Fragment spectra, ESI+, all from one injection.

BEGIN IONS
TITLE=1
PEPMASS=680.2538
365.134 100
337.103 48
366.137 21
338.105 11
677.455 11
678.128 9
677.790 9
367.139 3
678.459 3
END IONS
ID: Tentative formulas, best first: C32H42NO15+, score 0.25. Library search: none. tR 668 s.

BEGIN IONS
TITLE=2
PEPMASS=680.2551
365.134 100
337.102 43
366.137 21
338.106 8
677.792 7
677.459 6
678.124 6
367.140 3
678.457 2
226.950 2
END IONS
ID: Tentative formulas, best first: C32H42NO15+, score 0.21. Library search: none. tR 666 s.

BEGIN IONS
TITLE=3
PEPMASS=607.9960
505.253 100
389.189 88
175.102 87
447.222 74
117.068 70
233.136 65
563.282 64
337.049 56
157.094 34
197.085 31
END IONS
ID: Fragments with one fitting formula: 117.068 C9H9+. No formula scored well. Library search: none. tR 636 s.

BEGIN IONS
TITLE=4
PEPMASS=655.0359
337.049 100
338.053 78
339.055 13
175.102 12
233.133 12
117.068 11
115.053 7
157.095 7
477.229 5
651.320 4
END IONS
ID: Fragments with one fitting formula: 117.068 C9H9+, 115.053 C9H7+. No formula scored well. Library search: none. tR 643 s.

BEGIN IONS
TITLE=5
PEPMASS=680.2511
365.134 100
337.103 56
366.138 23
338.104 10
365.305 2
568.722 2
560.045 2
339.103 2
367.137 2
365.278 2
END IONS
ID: Tentative formulas, best first: C32H42NO15+, score 0.17; C30H43NNaO15+, score 0.10. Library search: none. tR 816 s.

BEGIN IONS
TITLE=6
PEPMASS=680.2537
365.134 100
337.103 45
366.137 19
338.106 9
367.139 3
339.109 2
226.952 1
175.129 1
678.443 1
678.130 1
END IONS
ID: Tentative formulas, best first: C32H42NO15+, score 0.37. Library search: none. tR 689 s.

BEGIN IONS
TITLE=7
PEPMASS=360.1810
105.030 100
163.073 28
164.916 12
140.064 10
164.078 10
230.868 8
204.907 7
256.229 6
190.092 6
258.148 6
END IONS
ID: Tentative composition C20H26NO5+. A better scan would help confirm this. Some main peaks are unassigned, so the spectrum may be mixed. tR 794 s.

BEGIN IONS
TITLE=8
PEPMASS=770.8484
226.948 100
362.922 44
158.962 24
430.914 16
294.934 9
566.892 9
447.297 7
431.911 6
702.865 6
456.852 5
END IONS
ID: Reads as salt cluster ion (C11H7O18F6Na10+). Confidence 0.90. tR 796 s.

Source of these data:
Species: Mus musculus
Mass spectrometer: maXis
Sample metadata: material: feces; strain: C57BL/6NHsd
Project: Letrozole Treated Mice Fecal Metabolome
